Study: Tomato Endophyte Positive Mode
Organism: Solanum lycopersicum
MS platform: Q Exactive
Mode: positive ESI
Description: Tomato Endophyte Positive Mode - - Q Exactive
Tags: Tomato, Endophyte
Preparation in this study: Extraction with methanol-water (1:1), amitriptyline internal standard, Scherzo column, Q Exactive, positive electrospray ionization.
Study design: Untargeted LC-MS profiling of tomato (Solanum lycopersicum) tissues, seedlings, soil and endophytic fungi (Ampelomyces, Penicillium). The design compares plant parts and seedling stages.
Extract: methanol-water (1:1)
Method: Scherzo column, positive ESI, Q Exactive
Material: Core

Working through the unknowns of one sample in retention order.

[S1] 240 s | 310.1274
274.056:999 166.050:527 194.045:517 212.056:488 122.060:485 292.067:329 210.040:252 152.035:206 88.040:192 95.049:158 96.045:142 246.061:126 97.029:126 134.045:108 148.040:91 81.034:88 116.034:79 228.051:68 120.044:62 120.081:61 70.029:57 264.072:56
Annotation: Tentative composition C15H20NO6+.
Fragment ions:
  228.051 = C9H10NO6+ (C6H10 lost)
  212.056 = C9H10NO5+ (C6H10O lost)
  210.040 = C9H8NO5+
  194.045 = C9H8NO4+
  166.050 = C8H8NO3+
  152.035 = C7H6NO3+
  148.040 = C8H6NO2+
  134.045 = C4H8NO4+
  122.060 = C7H8NO+
  120.081 = C8H10N+
  120.044 = C7H6NO+
  116.034 = C4H6NO3+
  97.029 = C5H5O2+
  96.045 = C5H6NO+
  95.049 = C6H7O+
  88.040 = C3H6NO2+
  81.034 = C5H5O+
  70.029 = C3H4NO+

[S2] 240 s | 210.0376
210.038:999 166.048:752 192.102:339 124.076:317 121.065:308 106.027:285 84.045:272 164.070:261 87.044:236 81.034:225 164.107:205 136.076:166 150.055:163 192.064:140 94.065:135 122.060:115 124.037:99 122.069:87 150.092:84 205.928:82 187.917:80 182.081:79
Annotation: Likely formula C7H9NO5 ([M+Na]+, ion C7H9NNaO5+).

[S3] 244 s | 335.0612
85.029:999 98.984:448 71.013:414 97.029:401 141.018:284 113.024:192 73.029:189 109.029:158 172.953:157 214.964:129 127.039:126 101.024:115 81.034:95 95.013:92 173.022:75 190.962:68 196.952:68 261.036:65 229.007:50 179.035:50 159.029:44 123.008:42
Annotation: Tentative composition C12H15O11+.
Fragment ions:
  179.035 = C9H7O4+
  159.029 = C6H7O5+
  141.018 = C6H5O4+
  127.039 = C6H7O3+
  113.024 = C5H5O3+
  109.029 = C6H5O2+
  101.024 = C4H5O3+
  97.029 = C5H5O2+
  95.013 = C5H3O2+
  85.029 = C4H5O2+
  81.034 = C5H5O+
  73.029 = C3H5O2+
  71.013 = C3H3O2+

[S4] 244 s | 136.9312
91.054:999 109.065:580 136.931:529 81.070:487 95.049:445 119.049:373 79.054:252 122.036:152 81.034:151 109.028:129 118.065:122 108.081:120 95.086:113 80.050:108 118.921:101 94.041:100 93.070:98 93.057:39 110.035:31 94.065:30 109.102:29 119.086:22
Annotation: Neutral losses: H2O to 118.921. No formula scored well. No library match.

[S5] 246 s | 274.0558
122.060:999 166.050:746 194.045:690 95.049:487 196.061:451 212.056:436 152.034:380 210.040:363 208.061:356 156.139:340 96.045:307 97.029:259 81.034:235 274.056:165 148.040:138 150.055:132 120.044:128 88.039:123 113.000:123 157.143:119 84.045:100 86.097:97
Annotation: Tentative composition C10H12NO8+.
Fragment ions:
  274.056 = precursor
  212.056 = C9H10NO5+ (CH2O3 lost)
  210.040 = C9H8NO5+ (CH2O2 + H2O lost)
  196.061 = C9H10NO4+ (CH2O4 lost)
  194.045 = C9H8NO4+ (CH4O4 lost)
  166.050 = C8H8NO3+
  152.034 = C7H6NO3+
  150.055 = C8H8NO2+
  148.040 = C8H6NO2+
  122.060 = C7H8NO+
  120.044 = C7H6NO+
  97.029 = C5H5O2+
  96.045 = C5H6NO+
  95.049 = C6H7O+
  88.039 = C3H6NO2+
  84.045 = C4H6NO+
  81.034 = C5H5O+

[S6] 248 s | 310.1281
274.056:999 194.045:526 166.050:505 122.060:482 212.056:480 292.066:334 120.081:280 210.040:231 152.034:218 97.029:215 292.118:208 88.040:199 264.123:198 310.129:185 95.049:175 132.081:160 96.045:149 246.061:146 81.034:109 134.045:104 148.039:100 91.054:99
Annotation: Tentative composition C15H20NO6+.
Fragment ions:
  310.129 = precursor
  292.118 = C15H18NO5+ (H2O lost)
  264.123 = C14H18NO4+ (CH2O2 lost)
  212.056 = C9H10NO5+ (C6H10O lost)
  210.040 = C9H8NO5+
  194.045 = C9H8NO4+
  166.050 = C8H8NO3+
  152.034 = C7H6NO3+
  148.039 = C8H6NO2+
  134.045 = C4H8NO4+
  132.081 = C9H10N+
  122.060 = C7H8NO+
  120.081 = C8H10N+
  97.029 = C5H5O2+
  96.045 = C5H6NO+
  95.049 = C6H7O+
  91.054 = C7H7+
  88.040 = C3H6NO2+
  81.034 = C5H5O+

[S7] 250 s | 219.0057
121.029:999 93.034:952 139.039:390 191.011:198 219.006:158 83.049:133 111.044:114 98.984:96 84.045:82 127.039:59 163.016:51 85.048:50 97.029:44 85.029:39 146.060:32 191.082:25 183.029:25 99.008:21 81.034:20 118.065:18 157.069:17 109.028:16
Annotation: Likely formula C7H7O6P ([M+H]+, ion C7H8O6P+).
Fragment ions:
  219.006 = precursor
  191.011 = C6H8O5P+ (CO lost)
  163.016 = C5H8O4P+ (C2O2 lost)
  139.039 = C7H7O3+ (HPO3 lost)
  127.039 = C6H7O3+ (CHO3P lost)
  121.029 = C7H5O2+ (H3PO4 lost)
  111.044 = C6H7O2+
  98.984 = H4O4P+
  97.029 = C5H5O2+
  93.034 = C6H5O+
  83.049 = C5H7O+

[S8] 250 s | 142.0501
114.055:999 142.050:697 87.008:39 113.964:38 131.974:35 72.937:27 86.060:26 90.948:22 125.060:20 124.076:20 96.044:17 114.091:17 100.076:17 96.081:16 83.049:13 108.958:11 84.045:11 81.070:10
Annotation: Tentative composition C6H8NO3+.
Fragment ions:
  142.050 = precursor
  114.055 = C5H8NO2+ (CO lost)

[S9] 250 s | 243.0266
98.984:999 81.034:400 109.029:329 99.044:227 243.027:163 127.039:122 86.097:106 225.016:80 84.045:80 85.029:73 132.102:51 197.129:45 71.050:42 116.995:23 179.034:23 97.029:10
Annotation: Fragments with one fitting formula: 109.029 C6H5O2+, 99.044 C5H7O2+, 85.029 C4H5O2+, 84.045 C4H6NO+, 81.034 C5H5O+. No formula scored well. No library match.

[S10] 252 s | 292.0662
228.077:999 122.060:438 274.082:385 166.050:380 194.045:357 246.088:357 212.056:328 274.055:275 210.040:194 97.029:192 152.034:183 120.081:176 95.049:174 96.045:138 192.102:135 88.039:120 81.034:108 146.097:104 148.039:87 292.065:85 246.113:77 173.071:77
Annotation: Neutral losses: H2O to 274.055. Fragments with one fitting formula: 97.029 C5H5O2+, 96.045 C5H6NO+, 88.039 C3H6NO2+, 81.034 C5H5O+. No formula scored well. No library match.

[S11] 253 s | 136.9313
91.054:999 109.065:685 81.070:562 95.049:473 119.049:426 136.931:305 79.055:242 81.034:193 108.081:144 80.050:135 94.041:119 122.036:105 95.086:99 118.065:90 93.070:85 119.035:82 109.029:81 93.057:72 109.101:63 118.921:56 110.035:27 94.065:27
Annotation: No formula scored well. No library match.

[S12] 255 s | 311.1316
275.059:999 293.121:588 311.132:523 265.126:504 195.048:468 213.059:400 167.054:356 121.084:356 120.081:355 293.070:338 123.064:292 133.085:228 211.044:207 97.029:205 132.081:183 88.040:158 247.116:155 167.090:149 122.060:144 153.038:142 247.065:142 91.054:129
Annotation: Tentative composition C15H20NO6+. What was isolated is the M+1 isotope of that ion.

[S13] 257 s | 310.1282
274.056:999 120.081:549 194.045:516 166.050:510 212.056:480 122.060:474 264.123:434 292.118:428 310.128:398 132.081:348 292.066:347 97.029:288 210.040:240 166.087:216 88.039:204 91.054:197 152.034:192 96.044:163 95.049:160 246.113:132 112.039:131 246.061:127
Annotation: Tentative composition C15H20NO6+.
Fragment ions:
  310.128 = precursor
  292.118 = C15H18NO5+ (H2O lost)
  264.123 = C14H18NO4+ (CH2O2 lost)
  246.113 = C14H16NO3+ (CH2O2 + H2O lost)
  212.056 = C9H10NO5+ (C6H10O lost)
  210.040 = C9H8NO5+
  194.045 = C9H8NO4+
  166.087 = C9H12NO2+
  166.050 = C8H8NO3+
  152.034 = C7H6NO3+
  132.081 = C9H10N+
  122.060 = C7H8NO+
  120.081 = C8H10N+
  112.039 = C5H6NO2+
  97.029 = C5H5O2+
  96.044 = C5H6NO+
  95.049 = C6H7O+
  91.054 = C7H7+
  88.039 = C3H6NO2+

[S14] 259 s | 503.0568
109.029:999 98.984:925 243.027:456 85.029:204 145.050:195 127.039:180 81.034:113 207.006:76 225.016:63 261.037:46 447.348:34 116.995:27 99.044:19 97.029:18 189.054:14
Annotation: Tentatively O=P(O)(O)OCC1OC(OC2C(COP(=O)(O)O)OC(O)C(O)C2O)C(O)C(O)C1O or a related isomer (C12H24O17P2, [M+H]+).
Fragment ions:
  261.037 = C6H14O9P+
  243.027 = C6H12O8P+
  225.016 = C6H10O7P+
  207.006 = C6H8O6P+
  145.050 = C6H9O4+
  127.039 = C6H7O3+
  109.029 = C6H5O2+
  98.984 = H4O4P+
  85.029 = C4H5O2+
  81.034 = C5H5O+
Ranked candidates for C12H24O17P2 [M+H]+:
  O=P(O)(O)OCC1OC(OC2C(COP(=O)(O)O)OC(O)C(O)C2O)C(O)C(O)C1O (18%)
  O=P(O)(O)OCC1OC(OC2OC(COP(=O)(O)O)C(O)C(O)C2O)C(O)C(O)C1O (10%)
  O=P(O)(O)OCC1OC(OP(=O)(O)OCC2OC(O)C(O)C(O)C2O)C(O)C(O)C1O (9%)
  O=C(COP(=O)(O)OCC(=O)C(O)C(O)C(O)COP(=O)(O)O)C(O)C(O)C(O)CO (9%)
  O=P(O)(O)OC1C(O)C(O)C(O)C(O)C1OC1C(O)C(O)C(O)C(O)C1OP(=O)(O)O (5%)
  none of these (49%)

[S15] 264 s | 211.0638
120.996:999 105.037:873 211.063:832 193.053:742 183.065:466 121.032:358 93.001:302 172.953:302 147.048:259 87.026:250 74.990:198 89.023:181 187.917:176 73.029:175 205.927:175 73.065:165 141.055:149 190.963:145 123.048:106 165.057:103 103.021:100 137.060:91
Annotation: Likely formula C7H14O5S ([M+H]+, ion C7H15O5S+).
Fragment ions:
  211.063 = precursor
  193.053 = C7H13O4S+ (H2O lost)
  147.048 = C6H11O2S+ (CH2O2 + H2O lost)
  141.055 = C7H9O3+ (H6O2S lost)
  123.048 = C4H11O2S+ (C3H4O3 lost)
  121.032 = C4H9O2S+ (C3H6O3 lost)
  120.996 = C3H5O3S+ (C4H10O2 lost)
  105.037 = C4H9OS+
  103.021 = C4H7OS+
  93.001 = C2H5O2S+
  89.023 = C3H5O3+
  87.026 = C4H7S+
  74.990 = C2H3OS+
  73.065 = C4H9O+
  73.029 = C3H5O2+

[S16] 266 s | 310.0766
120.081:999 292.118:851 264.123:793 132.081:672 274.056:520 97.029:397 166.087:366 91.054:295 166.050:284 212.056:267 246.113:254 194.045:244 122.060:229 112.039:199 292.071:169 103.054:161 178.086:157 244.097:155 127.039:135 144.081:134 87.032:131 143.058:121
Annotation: Neutral losses: 2 H2O to 274.056. Fragments with one fitting formula: 112.039 C5H6NO2+, 103.054 C8H7+, 97.029 C5H5O2+, 91.054 C7H7+. No formula scored well. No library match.

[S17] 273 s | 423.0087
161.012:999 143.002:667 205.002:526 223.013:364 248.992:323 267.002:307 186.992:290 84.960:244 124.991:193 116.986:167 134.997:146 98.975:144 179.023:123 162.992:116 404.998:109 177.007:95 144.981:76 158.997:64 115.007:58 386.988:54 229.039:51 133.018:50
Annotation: Reads as metal adduct ion.

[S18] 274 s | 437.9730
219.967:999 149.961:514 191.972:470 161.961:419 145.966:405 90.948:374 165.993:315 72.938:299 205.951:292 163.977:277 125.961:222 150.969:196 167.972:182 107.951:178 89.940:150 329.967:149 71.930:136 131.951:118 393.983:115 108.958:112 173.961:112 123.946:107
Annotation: Reads as inorganic or metal-containing ion.

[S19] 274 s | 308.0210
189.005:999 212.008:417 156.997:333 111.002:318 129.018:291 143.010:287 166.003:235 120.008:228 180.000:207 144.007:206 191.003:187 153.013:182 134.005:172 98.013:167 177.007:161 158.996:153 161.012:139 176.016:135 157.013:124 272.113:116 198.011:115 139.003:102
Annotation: Reads as calcium adduct ion (CaC9H15NO6Cl+).

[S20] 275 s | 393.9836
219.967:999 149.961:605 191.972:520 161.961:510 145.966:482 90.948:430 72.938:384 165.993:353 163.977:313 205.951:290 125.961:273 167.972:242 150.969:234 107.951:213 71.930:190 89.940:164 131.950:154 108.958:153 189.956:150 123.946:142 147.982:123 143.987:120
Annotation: Reads as inorganic or metal-containing ion.

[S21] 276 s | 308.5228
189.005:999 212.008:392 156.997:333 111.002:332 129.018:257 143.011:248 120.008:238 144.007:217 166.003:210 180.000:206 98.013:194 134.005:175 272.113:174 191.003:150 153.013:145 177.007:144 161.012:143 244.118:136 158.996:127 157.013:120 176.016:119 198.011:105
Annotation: No formula scored well. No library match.

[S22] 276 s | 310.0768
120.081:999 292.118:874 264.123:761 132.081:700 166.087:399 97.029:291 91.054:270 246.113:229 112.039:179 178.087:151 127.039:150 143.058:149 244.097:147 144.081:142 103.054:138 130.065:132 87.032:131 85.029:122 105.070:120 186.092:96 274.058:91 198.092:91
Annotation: Fragments with one fitting formula: 112.039 C5H6NO2+, 105.070 C8H9+, 103.054 C8H7+, 97.029 C5H5O2+, 91.054 C7H7+, 85.029 C4H5O2+. No formula scored well. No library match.
